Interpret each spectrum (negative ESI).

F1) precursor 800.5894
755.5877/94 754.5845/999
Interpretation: Composition C44H82NO11-; not identified further. Likely class: Sphingolipids. (p = 0.99).
Annotated peaks: 754.5845 C43H80NO9- (loss of CH2O2)

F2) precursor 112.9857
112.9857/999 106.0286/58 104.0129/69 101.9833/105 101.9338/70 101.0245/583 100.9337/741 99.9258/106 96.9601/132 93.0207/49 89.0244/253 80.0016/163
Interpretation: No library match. No formula scored well.

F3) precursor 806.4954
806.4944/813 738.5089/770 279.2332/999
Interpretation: Tentatively the lipid PE 36:4 (C41H74NO8P, [M-H+HCOONa]-). This ion alone may not settle the call. (p = 0.64).
Annotated peaks: 279.2332 C18H31O2-; 738.5089 C41H73NO8P- (loss of CHNaO2); 806.4944 C42H74NNaO10P- (precursor)

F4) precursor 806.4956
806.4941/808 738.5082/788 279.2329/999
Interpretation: Tentatively the lipid PE 36:4 (C41H74NO8P, [M-H+HCOONa]-). This ion alone may not settle the call. (p = 0.69).
Annotated peaks: 279.2329 C18H31O2-; 738.5082 C41H73NO8P- (loss of CHNaO2); 806.4941 C42H74NNaO10P- (precursor)

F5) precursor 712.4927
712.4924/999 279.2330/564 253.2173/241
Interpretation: C39H71NO8P-; most likely C39H72NO8P as [M-H]-. No structure assigned. Likely class: Glycerophospholipids. (p = 1.00).
Annotated peaks: 253.2173 C16H29O2-; 279.2330 C18H31O2-; 712.4924 C39H71NO8P- (precursor)

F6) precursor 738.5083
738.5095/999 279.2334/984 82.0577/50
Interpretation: C41H73NO8P-; most likely C41H74NO8P as [M-H]-. No structure assigned. Likely class: Glycerophospholipids. This scan alone may not settle the call. (p = 0.93).
Annotated peaks: 279.2334 C18H31O2-; 738.5095 C41H73NO8P- (precursor)

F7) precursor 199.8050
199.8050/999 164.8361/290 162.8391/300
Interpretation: Likely inorganic or metal-containing ion. This scan alone may not settle the call. (p = 0.76).

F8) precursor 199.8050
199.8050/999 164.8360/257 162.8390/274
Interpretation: Likely inorganic or metal-containing ion. This scan alone may not settle the call. (p = 0.76).

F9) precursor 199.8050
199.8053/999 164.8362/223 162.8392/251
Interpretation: Likely inorganic or metal-containing ion. This scan alone may not settle the call. (p = 0.77).

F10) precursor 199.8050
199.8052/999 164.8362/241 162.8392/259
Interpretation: Likely inorganic or metal-containing ion. This scan alone may not settle the call. (p = 0.77).

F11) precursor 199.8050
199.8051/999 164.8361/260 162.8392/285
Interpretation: Likely inorganic or metal-containing ion. This scan alone may not settle the call. (p = 0.77).

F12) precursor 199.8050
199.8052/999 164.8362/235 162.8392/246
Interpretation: Likely inorganic or metal-containing ion. This scan alone may not settle the call. (p = 0.77).

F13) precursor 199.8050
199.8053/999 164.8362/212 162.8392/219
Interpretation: Likely inorganic or metal-containing ion. This scan alone may not settle the call. (p = 0.77).

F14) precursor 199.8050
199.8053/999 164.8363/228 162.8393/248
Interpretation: Likely inorganic or metal-containing ion. This scan alone may not settle the call. (p = 0.77).

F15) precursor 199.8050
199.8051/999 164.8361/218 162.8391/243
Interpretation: Likely inorganic or metal-containing ion. This scan alone may not settle the call. (p = 0.77).
